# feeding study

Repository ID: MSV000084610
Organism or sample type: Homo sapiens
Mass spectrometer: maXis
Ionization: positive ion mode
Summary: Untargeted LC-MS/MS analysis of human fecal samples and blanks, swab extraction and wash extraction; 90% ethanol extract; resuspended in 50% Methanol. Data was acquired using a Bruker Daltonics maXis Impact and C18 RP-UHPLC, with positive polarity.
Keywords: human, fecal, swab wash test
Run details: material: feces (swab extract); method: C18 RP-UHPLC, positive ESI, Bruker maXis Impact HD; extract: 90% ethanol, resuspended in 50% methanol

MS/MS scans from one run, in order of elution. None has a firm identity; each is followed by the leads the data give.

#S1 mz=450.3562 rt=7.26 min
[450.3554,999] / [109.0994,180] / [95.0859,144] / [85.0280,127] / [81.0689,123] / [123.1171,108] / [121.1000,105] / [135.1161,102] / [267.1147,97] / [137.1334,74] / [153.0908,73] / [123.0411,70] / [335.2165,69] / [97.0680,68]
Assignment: Tentative composition C27H48NO4+. The call may need more than this one scan.
Peak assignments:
- 81.0689 = C6H9+
- 85.0280 = C4H5O2+
- 95.0859 = C7H11+
- 109.0994 = C8H13+
- 121.1000 = C9H13+
- 123.1171 = C9H15+
- 135.1161 = C10H15+
- 137.1334 = C10H17+
- 153.0908 = C9H13O2+
- 450.3554 = C27H48NO4+ (precursor)

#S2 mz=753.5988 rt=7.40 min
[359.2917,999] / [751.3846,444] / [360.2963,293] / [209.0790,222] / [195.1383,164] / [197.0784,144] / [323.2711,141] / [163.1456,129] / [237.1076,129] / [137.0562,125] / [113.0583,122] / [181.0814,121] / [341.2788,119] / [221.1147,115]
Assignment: Tentative composition C48H81O6+.
Peak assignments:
- 113.0583 = C6H9O2+
- 195.1383 = C12H19O2+
- 197.0784 = C10H13O4+
- 209.0790 = C11H13O4+
- 221.1147 = C13H17O3+
- 323.2711 = C24H35+
- 341.2788 = C24H37O+
- 359.2917 = C24H39O2+

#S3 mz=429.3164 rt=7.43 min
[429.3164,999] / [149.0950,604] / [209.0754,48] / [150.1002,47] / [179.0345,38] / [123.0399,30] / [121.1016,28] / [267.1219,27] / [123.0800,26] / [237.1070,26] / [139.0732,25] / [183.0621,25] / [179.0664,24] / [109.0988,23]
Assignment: Tentative formulas, best first: C22H46NaO6+ (92% of fragment height). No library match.

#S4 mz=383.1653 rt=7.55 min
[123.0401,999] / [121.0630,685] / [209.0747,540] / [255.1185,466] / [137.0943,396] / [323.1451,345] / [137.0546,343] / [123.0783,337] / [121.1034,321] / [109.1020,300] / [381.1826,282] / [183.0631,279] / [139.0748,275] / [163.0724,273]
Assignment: Mass differences fit C2H4O2 to 323.1451. Small ions: 109.1020 C8H13+. No formula scored well. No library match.

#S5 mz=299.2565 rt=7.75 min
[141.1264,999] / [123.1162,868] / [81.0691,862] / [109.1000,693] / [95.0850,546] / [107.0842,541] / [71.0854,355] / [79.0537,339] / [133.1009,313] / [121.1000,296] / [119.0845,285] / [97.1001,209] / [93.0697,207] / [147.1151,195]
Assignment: [M+H]+ of C18H34O3; best candidate, uncertain: 10-Oxooctadecanoic acid, CCCCCCCCC(=O)CCCCCCCCC(=O)O. Class: Fatty Acyls.
Possible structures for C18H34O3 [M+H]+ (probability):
- 0.64 10-Oxooctadecanoic acid, CCCCCCCCC(=O)CCCCCCCCC(=O)O
- 0.36 something else
Peak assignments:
- 71.0854 = C5H11+
- 79.0537 = C6H7+
- 81.0691 = C6H9+
- 93.0697 = C7H9+
- 95.0850 = C7H11+
- 97.1001 = C7H13+
- 107.0842 = C8H11+
- 109.1000 = C8H13+
- 119.0845 = C9H11+
- 121.1000 = C9H13+
- 123.1162 = C9H15+
- 133.1009 = C10H13+
- 141.1264 = C9H17O+
- 147.1151 = C11H15+

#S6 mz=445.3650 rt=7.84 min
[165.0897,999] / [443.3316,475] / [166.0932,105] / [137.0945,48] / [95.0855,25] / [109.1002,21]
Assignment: Ion C29H49O3+, likely [M+H]+ of C29H48O3; structure open.
Possible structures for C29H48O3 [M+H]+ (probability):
- 0.08 Cc1c(C)c2c(c(C)c1O)CCC(C)(CCCC(C)CCCC(C)CCCC(C)C=O)O2 (in silico)
- 0.04 Cc1c(C)c2c(c(C)c1O)CC(=O)C(C)(CCCC(C)CCCC(C)CCCC(C)C)O2
- 0.04 Cc1c(C)c2c(c(C)c1O)CCC(C)(CCCC(C)CCCC(C)CCCC1(C)CO1)O2 (in silico)
- 0.84 something else
Peak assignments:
- 137.0945 = C9H13O+
- 165.0897 = C10H13O2+

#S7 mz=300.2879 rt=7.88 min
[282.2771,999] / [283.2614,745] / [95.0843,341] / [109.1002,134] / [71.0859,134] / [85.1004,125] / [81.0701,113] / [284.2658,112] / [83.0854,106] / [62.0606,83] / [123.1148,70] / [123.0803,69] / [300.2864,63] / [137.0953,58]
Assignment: Likely Palmitoylethanolamide, CCCCCCCCCCCCCCCC(=O)NCCO or a close isomer (C18H37NO2, [M+H]+).
Possible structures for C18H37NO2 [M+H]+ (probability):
- 0.72 Palmitoylethanolamide, CCCCCCCCCCCCCCCC(=O)NCCO
- 0.04 2-aminoethyl hexadecanoate, CCCCCCCCCCCCCCCC(=O)OCCN
- 0.24 something else
Peak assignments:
- 62.0606 = C2H8NO+
- 71.0859 = C5H11+
- 81.0701 = C6H9+
- 83.0854 = C6H11+
- 85.1004 = C6H13+
- 95.0843 = C7H11+
- 109.1002 = C8H13+
- 123.0803 = C8H11O+
- 123.1148 = C9H15+
- 137.0953 = C9H13O+
- 282.2771 = C18H36NO+
- 283.2614 = C18H35O2+
- 300.2864 = C18H38NO2+ (precursor)

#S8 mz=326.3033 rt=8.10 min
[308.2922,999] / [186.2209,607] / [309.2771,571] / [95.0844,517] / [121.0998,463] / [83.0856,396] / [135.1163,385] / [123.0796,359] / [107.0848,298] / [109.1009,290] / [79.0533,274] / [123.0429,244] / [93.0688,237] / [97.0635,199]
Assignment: A weak lead: NAE 18:1, C20H39NO2, [M+H]+.
Peak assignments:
- 79.0533 = C6H7+
- 83.0856 = C6H11+
- 93.0688 = C7H9+
- 95.0844 = C7H11+
- 97.0635 = C6H9O+
- 107.0848 = C8H11+
- 109.1009 = C8H13+
- 121.0998 = C9H13+
- 123.0796 = C8H11O+
- 135.1163 = C10H15+
- 186.2209 = C12H28N+
- 308.2922 = C20H38NO+
- 309.2771 = C20H37O2+

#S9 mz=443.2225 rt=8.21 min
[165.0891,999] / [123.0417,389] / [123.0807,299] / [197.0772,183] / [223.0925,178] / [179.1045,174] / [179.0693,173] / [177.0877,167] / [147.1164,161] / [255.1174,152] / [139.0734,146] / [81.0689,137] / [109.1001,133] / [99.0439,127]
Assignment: Small ions: 147.1164 C11H15+. Tentative formulas, best first: C20H36NaO9+ (100% of fragment height). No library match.

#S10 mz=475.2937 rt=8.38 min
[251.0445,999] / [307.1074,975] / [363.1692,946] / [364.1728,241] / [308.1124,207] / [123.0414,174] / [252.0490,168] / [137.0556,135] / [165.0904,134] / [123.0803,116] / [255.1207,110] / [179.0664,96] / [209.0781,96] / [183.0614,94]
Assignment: [M+H]+ of C28H43O4P; best candidate, uncertain: bis(2,4-ditert-butylphenyl) hydrogen phosphate, CC(C)(C)c1ccc(OP(=O)(O)Oc2ccc(C(C)(C)C)cc2C(C)(C)C)c(C(C)(C)C)c1. Class: Organic phosphoric acids and derivatives.
Possible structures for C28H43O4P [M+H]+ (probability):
- 0.67 bis(2,4-ditert-butylphenyl) hydrogen phosphate, CC(C)(C)c1ccc(OP(=O)(O)Oc2ccc(C(C)(C)C)cc2C(C)(C)C)c(C(C)(C)C)c1
- 0.33 something else
Peak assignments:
- 123.0803 = C8H11O+
- 251.0445 = C12H12O4P+
- 307.1074 = C16H20O4P+
- 363.1692 = C20H28O4P+

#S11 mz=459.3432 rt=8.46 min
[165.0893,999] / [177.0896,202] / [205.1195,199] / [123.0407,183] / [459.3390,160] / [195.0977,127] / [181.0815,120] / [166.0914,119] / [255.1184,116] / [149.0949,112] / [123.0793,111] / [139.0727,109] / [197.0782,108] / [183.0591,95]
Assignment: Tentative composition C29H47O4+. This scan alone may not settle the call.
Peak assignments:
- 123.0793 = C8H11O+
- 149.0949 = C10H13O+
- 165.0893 = C10H13O2+
- 177.0896 = C11H13O2+
- 197.0782 = C10H13O4+
- 205.1195 = C13H17O2+

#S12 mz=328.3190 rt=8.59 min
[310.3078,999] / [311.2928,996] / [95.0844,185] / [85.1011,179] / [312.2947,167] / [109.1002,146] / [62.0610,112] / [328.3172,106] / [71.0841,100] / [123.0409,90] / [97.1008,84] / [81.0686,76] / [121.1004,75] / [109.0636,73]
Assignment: Likely NAE 18:0, CCCCCCCCCCCCCCCCCC(=O)NCCO or a close isomer (C20H41NO2, [M+H]+). Class: Organonitrogen compounds.
Possible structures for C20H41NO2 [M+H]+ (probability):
- 0.78 NAE 18:0, CCCCCCCCCCCCCCCCCC(=O)NCCO
- 0.22 something else
Peak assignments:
- 62.0610 = C2H8NO+
- 71.0841 = C5H11+
- 81.0686 = C6H9+
- 85.1011 = C6H13+
- 95.0844 = C7H11+
- 97.1008 = C7H13+
- 109.0636 = C7H9O+
- 109.1002 = C8H13+
- 121.1004 = C9H13+
- 310.3078 = C20H40NO+
- 311.2928 = C20H39O2+
- 328.3172 = C20H42NO2+ (precursor)

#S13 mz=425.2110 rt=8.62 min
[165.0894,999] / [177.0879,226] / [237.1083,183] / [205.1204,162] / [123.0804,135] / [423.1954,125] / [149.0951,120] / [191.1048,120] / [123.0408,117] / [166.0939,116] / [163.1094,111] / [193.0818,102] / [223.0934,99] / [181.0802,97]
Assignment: Tentative formulas, best first: C17H33N2O10+ (100% of fragment height). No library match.

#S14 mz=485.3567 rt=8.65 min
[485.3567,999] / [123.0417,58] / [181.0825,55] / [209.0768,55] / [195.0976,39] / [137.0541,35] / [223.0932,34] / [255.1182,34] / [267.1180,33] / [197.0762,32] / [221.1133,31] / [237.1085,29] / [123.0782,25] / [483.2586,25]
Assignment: Tentative composition C31H49O4+. This scan alone may not settle the call.

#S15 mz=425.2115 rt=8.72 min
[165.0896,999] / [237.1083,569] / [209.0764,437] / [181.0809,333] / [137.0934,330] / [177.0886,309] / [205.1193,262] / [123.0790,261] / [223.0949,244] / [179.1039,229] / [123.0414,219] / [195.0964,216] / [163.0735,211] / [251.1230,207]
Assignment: Tentative formulas, best first: C20H34NaO8+ (96% of fragment height). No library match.

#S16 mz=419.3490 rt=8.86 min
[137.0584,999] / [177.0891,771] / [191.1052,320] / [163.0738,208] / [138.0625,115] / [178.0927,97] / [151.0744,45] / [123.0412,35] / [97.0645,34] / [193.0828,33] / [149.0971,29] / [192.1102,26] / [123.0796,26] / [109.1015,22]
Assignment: [M+H]+ of C27H46O3; a weak lead is Cc1cc(O)cc2c1OC(C)(CCCC(C)CCCC(C)CCCC(C)CO)CC2 or something close to it. Class: Prenol lipids.
Possible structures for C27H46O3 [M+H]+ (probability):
- 0.44 Cc1cc(O)cc2c1OC(C)(CCCC(C)CCCC(C)CCCC(C)CO)CC2
- 0.56 something else
Peak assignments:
- 137.0584 = C8H9O2+
- 151.0744 = C9H11O2+
- 163.0738 = C10H11O2+
- 177.0891 = C11H13O2+
- 191.1052 = C12H15O2+

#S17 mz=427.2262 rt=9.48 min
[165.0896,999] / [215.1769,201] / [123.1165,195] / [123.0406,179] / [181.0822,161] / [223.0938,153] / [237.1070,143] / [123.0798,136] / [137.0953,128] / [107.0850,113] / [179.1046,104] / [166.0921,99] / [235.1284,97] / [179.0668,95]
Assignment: Small ions: 123.1165 C9H15+. Tentative formulas, best first: C17H35N2O10+ (92% of fragment height). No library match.

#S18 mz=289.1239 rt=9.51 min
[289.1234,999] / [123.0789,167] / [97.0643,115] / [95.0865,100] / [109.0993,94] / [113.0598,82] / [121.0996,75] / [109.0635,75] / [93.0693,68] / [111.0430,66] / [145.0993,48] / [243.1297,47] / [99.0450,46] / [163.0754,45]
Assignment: Small ions: 99.0450 C5H7O2+, 95.0865 C7H11+. Tentative formulas, best first: C11H22NaO7+ (91% of fragment height). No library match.

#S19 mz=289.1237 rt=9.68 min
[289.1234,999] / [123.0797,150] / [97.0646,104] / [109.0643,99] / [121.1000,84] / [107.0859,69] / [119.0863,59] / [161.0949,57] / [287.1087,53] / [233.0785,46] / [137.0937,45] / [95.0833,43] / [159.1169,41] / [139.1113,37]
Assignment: Small ions: 159.1169 C12H15+, 107.0859 C8H11+. Tentative formulas, best first: C11H22NaO7+ (85% of fragment height). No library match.

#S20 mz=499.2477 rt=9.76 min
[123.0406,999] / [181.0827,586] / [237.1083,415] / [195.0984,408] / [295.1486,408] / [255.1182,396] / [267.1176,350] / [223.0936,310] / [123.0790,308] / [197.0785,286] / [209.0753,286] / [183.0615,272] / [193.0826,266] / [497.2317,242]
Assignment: Tentative formulas, best first: C23H40NaO10+ (100% of fragment height). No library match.

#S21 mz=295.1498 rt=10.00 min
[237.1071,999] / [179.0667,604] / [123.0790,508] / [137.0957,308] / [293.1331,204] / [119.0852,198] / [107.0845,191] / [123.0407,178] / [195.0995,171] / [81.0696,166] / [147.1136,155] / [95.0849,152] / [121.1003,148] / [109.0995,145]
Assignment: Tentative composition C14H24NaO5+. This scan alone may not settle the call.
Peak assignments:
- 81.0696 = C6H9+
- 95.0849 = C7H11+
- 107.0845 = C8H11+
- 119.0852 = C9H11+
- 121.1003 = C9H13+
- 123.0407 = C5H8NaO2+
- 137.0957 = C9H13O+
- 179.0667 = C8H12NaO3+
- 237.1071 = C11H18NaO4+

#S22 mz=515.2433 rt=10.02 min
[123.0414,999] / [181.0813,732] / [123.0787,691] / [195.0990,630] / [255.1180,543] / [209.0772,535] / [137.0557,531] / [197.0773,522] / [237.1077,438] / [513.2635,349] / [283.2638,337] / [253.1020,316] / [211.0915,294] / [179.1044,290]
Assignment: Tentative composition C21H35N6O9+. The call may need more than this one scan.

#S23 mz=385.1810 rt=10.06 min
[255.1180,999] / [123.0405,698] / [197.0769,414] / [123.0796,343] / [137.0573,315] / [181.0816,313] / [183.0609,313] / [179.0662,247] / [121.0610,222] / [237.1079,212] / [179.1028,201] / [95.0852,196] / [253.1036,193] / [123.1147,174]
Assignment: Small ions: 95.0852 C7H11+. Tentative formulas, best first: C17H30NaO8+ (100% of fragment height). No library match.

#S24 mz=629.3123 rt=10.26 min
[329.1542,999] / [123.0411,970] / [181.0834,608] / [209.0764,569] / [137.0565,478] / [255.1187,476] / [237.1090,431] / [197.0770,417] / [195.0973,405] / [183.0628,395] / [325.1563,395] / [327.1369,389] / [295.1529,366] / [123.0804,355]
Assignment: Tentative formulas, best first: C29H50NaO13+ (96% of fragment height). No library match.

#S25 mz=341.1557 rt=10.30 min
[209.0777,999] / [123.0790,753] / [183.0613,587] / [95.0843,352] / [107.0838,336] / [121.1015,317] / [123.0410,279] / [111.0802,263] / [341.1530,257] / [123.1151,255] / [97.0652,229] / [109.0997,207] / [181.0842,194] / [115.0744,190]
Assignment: Tentative composition C17H25O7+. This scan alone may not settle the call.
Peak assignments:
- 95.0843 = C7H11+
- 97.0652 = C6H9O+
- 107.0838 = C8H11+
- 109.0997 = C8H13+
- 111.0802 = C7H11O+
- 115.0744 = C6H11O2+
- 121.1015 = C9H13+
- 123.0790 = C8H11O+
- 123.1151 = C9H15+
- 181.0842 = C10H13O3+

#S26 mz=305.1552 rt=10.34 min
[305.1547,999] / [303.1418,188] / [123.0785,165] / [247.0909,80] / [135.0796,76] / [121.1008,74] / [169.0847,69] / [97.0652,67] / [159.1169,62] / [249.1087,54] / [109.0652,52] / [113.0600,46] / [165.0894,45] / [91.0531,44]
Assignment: Small ions: 159.1169 C12H15+, 121.1008 C9H13+. No formula scored well. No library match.

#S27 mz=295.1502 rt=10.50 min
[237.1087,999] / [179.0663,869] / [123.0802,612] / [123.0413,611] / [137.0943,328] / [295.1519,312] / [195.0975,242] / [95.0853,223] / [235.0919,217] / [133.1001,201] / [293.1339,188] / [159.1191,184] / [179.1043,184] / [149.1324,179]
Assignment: Tentative composition C14H24NaO5+. This scan alone may not settle the call.
Peak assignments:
- 95.0853 = C7H11+
- 123.0413 = C5H8NaO2+
- 123.0802 = C8H11O+
- 133.1001 = C10H13+
- 149.1324 = C11H17+
- 179.0663 = C8H12NaO3+
- 195.0975 = C9H16NaO3+
- 235.0919 = C11H16NaO4+
- 295.1519 = C14H24NaO5+ (precursor)

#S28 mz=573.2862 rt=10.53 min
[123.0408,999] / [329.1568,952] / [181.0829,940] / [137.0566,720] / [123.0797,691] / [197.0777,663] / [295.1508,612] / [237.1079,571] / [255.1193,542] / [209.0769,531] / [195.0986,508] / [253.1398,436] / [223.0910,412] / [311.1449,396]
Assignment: Tentative formulas, best first: C26H46NaO12+ (96% of fragment height). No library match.

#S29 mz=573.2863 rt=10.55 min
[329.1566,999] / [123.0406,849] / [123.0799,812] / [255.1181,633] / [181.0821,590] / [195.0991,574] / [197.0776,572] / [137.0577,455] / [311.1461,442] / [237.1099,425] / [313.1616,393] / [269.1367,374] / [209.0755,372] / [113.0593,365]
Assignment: Tentative formulas, best first: C26H46NaO12+ (96% of fragment height). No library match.
